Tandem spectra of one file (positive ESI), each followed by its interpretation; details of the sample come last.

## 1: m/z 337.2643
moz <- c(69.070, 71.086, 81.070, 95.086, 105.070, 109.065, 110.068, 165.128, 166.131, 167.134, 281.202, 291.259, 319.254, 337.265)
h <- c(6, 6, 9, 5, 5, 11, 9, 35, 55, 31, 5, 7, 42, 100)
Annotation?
Mass differences fit H2O to 319.254, CH2O2 to 291.259. Small ions: 109.065 C7H9O+, 81.070 C6H9+, 69.070 C5H9+. It comes off at 6.8 min.

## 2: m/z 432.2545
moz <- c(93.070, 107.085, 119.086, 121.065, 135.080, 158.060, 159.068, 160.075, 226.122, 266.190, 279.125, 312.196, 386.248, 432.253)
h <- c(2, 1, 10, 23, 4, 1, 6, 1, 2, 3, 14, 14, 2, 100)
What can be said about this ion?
Fragment formulas: 312.196 C20H26NO2+, 121.065 C8H9O+, 119.086 C9H11+. Best ion formula, uncertain: C28H34NO3+. It comes off at 5.6 min.

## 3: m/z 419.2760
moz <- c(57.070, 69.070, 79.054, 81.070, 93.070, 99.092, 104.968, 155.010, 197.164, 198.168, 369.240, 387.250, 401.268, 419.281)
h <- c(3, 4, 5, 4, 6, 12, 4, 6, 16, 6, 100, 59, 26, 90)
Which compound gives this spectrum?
Mass differences fit CH4O to 387.250. Small ions: 99.092 C5H11N2+, 93.070 C7H9+. Candidate ion formulas, none certain: C20H39N2O7+ (score 0.40, explains 74%). It comes off at 6.5 min.

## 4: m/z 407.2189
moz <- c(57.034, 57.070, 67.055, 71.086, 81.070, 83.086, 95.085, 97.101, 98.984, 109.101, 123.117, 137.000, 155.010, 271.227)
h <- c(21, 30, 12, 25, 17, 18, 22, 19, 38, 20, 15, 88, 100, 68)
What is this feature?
Fragments: 271.227 C16H31O3+, 155.010 C3H8O5P+, 137.000 C3H6O4P+, 98.984 H4O4P+. Tentatively the lipid LPG 13:0 (C19H39O9P, [M+H-2H2O]+). It comes off at 5.3 min.

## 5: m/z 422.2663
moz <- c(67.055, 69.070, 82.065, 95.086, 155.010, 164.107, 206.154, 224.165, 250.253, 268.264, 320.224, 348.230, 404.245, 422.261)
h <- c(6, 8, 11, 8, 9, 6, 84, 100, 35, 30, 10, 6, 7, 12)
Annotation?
Assigned ions: 224.165 C13H22NO2+, 206.154 C13H20NO+. Best ion formula, uncertain: C20H41NO6P+. It comes off at 5.9 min.

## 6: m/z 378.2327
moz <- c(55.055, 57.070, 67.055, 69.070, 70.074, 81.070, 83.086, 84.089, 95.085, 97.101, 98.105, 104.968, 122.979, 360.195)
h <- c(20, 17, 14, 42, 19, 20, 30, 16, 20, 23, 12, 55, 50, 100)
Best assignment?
Small ions: 97.101 C7H13+, 83.086 C6H11+, 69.070 C5H9+. It comes off at 5.1 min.

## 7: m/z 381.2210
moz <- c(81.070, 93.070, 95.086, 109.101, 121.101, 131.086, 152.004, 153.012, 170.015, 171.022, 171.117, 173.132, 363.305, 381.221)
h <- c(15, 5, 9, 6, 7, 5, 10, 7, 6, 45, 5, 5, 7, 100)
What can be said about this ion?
Candidate ion formulas, none certain: C20H33N2O3S+ (score 0.57, explains 88%). Top candidate: [M+H]+ of C20H32N2O3S. Under C20H33N2O3S+: fragment formulas: 95.086 C7H11+, 81.070 C6H9+. It comes off at 6.9 min.

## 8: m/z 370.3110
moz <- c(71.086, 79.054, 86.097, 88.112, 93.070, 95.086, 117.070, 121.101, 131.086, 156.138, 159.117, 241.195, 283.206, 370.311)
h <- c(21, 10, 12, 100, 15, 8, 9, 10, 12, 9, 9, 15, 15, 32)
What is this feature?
Small ions: 93.070 C7H9+, 88.112 C5H14N+, 71.086 C5H11+. Candidate ion formulas, none certain: C25H40NO+ (score 0.90, explains 96%). Top candidate: [M+H]+ of C25H39NO. It comes off at 7.0 min.

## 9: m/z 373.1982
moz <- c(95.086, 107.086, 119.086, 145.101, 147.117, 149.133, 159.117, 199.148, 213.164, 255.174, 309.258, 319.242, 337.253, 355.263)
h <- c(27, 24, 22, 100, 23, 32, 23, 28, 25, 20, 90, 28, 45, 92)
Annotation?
C20H30NaO5+; most likely C20H30O5 as [M+Na]+. No structure assigned. This scan alone may not settle the call. It comes off at 5.4 min.

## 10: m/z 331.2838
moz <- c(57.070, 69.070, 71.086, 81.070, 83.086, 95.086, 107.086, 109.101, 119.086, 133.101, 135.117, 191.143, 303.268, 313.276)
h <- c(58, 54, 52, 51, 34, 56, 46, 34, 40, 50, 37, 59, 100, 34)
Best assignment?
Main product ions: 133.101 C10H13+, 95.086 C7H11+, 81.070 C6H9+, 71.086 C5H11+, 69.070 C5H9+, 57.070 C4H9+. Composition C19H39O4+; not identified further. It comes off at 6.2 min.

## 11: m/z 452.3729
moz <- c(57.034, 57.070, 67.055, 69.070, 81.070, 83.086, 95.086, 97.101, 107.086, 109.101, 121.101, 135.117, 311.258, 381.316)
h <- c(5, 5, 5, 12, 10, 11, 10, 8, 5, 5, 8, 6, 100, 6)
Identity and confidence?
C27H50NO4+; most likely C27H46O4 as [M+NH4]+. No structure assigned. Class: Steroids and steroid derivatives. This scan alone may not settle the call. It comes off at 5.7 min.

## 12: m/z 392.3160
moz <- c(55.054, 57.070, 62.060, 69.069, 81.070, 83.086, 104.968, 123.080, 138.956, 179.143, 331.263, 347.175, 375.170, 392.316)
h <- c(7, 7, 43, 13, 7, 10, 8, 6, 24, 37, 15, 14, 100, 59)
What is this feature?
Assigned ions: 331.263 C22H35O2+, 179.143 C12H19O+, 83.086 C6H11+, 81.070 C6H9+, 69.069 C5H9+, 62.060 C2H8NO+. Best ion formula, uncertain: C24H42NO3+. It comes off at 6.2 min.

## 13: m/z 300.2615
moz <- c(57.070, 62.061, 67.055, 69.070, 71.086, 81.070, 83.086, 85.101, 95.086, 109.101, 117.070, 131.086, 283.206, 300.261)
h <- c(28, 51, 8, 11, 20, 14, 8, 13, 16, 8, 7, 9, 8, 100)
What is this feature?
Composition C18H35O3+; not identified further. What was isolated is the M+1 isotope of that ion. It comes off at 5.9 min.

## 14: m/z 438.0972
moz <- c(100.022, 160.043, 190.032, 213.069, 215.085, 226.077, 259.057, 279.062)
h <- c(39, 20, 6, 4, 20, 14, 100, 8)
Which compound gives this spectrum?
Candidate ion formulas, none certain: C18H20N3O8S+ (score 0.48, explains 95%). It comes off at 5.6 min.

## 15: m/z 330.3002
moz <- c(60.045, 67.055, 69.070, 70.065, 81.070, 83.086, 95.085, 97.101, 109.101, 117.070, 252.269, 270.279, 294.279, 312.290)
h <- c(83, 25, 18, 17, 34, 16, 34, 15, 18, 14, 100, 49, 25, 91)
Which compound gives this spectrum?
Mass differences fit H2O to 312.290, 2 H2O to 294.279, C2H4O2 to 270.279. Peaks explained: 312.290 C19H38NO2+, 270.279 C17H36NO+, 252.269 C17H34N+, 60.045 C2H6NO+. C19H40NO3+; most likely C19H39NO3 as [M+H]+. No structure assigned. It comes off at 6.6 min.

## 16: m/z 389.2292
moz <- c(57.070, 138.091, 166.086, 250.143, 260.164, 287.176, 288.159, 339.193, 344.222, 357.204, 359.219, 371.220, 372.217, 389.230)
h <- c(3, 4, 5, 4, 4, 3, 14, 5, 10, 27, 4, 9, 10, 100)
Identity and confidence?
Mass differences fit CH2O to 359.219, CH4O to 357.204. Best ion formula, uncertain: C21H34NaO5+. This ion alone may not settle the call. It comes off at 5.0 min.

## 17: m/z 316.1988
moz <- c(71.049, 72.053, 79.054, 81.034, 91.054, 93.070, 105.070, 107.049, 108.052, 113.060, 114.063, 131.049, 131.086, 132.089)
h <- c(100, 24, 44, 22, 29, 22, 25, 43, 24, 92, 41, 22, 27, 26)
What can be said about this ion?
Best ion formula, uncertain: C20H27O3+. What was isolated is the M+1 isotope of that ion. It comes off at 6.6 min.

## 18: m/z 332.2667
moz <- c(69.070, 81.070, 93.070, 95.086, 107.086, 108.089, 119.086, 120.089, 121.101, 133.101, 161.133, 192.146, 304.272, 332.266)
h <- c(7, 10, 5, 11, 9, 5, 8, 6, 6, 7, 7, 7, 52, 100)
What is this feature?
Mass differences fit CO to 304.272. Best ion formula, uncertain: C22H35O2+. What was isolated is the M+1 isotope of that ion. It comes off at 6.0 min.

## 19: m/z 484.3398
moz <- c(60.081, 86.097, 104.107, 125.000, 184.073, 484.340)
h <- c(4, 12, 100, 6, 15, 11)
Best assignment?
Fragment formulas: 184.073 C5H15NO4P+, 104.107 C5H14NO+. Best ion formula, uncertain: C23H51NO7P+. It comes off at 5.5 min.

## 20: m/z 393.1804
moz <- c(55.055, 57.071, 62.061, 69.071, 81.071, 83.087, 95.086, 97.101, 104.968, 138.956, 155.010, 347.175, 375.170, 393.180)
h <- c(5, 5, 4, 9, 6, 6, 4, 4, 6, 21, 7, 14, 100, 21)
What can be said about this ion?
Mass differences fit H2O to 375.170, CH2O2 to 347.175. It comes off at 6.2 min.

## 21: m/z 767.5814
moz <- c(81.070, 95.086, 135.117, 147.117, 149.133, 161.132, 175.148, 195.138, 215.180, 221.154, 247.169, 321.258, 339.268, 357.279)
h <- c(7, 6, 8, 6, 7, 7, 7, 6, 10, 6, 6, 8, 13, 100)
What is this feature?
Assigned ions: 357.279 C24H37O2+, 339.268 C24H35O+, 215.180 C16H23+, 135.117 C10H15+. [M+H]+ of C48H78O7; a weak lead is CC(CCC(=O)OC1CCC2(C)C(CCC3C2CC(O)C2(C)C(C(C)CCC(=O)O)CCC32)C1)C1CCC2C3CCC4CC(O)CCC4(C)C3CC(O)C12C or something close to it. Class: Steroids and steroid derivatives. It comes off at 5.8 min.

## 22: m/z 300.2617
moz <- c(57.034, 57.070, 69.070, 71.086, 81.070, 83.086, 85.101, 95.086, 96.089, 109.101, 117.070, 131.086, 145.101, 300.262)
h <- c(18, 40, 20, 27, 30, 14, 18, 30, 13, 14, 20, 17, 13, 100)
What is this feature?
C18H35O3+; most likely C18H34O3 as [M+H]+. No structure assigned. Class: Fatty Acyls. What was isolated is the M+1 isotope of that ion. It comes off at 6.3 min.

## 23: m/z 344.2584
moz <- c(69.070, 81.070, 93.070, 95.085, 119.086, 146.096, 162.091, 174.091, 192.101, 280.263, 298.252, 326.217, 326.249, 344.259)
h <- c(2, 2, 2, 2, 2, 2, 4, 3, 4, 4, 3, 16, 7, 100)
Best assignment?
Main product ions: 192.101 C11H14NO2+, 174.091 C11H12NO+, 162.091 C10H12NO+. Composition C22H34NO2+; not identified further. It comes off at 6.6 min.

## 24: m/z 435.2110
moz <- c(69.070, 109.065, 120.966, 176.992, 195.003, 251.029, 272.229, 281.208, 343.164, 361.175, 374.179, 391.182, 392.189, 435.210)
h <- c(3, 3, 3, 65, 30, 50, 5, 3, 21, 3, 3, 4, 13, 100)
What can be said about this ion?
Tentatively the lipid LPG O-12:1 (C18H37O8P, [M+Na]+). This ion alone may not settle the call. It comes off at 5.2 min.

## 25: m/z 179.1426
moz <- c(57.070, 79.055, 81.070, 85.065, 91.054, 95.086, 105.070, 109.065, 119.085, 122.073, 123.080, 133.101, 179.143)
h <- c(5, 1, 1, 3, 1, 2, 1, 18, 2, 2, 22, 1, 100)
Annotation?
Mass differences fit C4H8 to 123.080. Assigned ions: 123.080 C8H11O+, 109.065 C7H9O+, 85.065 C5H9O+, 57.070 C4H9+. C12H19O+; most likely C12H18O as [M+H]+. No structure assigned. It comes off at 7.0 min.

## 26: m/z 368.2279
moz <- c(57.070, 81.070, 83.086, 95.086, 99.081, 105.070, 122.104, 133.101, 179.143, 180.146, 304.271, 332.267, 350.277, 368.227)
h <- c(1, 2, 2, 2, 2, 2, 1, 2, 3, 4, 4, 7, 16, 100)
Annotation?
Small ions: 133.101 C10H13+, 83.086 C6H11+, 81.070 C6H9+. It comes off at 7.1 min.

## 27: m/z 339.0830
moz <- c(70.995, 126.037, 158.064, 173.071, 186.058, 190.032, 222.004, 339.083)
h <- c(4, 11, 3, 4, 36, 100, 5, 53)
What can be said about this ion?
Tentatively Pyochelin Methyl Ester, COC(=O)C1CSC(C2CSC(c3ccccc3O)=N2)N1C (C15H18N2O3S2, [M+H]+). Class: Carboxylic acids and derivatives. It comes off at 5.6 min.
Chance of each structure for C15H18N2O3S2 [M+H]+: Pyochelin Methyl Ester, COC(=O)C1CSC(C2CSC(c3ccccc3O)=N2)N1C 0.51; Thiazostatin B, CN1C(C2CSC(c3ccccc3O)=N2)SCC1(C)C(=O)O 0.22; not listed 0.27

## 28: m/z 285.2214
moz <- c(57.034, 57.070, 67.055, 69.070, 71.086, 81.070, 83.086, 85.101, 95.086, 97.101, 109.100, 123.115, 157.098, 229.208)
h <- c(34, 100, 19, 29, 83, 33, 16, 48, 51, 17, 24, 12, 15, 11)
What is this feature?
Candidate ion formulas, none certain: C20H29O+ (score 0.80, explains 68%). Under C20H29O+: assigned ions: 95.086 C7H11+, 85.101 C6H13+, 81.070 C6H9+, 71.086 C5H11+, 57.070 C4H9+, 57.034 C3H5O+. It comes off at 5.5 min.

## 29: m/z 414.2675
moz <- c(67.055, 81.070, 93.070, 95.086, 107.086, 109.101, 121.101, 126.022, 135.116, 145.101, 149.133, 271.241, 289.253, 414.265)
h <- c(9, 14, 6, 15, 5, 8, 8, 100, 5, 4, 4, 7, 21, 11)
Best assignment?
Assigned ions: 289.253 C20H33O+, 126.022 C2H8NO3S+. Tentatively the lipid FA 20:3 amide of taurine (C22H39NO4S, [M+H]+). It comes off at 6.5 min.

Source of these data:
Source given for the study: environmental samples
Mass spectrometer: Q Exactive
Study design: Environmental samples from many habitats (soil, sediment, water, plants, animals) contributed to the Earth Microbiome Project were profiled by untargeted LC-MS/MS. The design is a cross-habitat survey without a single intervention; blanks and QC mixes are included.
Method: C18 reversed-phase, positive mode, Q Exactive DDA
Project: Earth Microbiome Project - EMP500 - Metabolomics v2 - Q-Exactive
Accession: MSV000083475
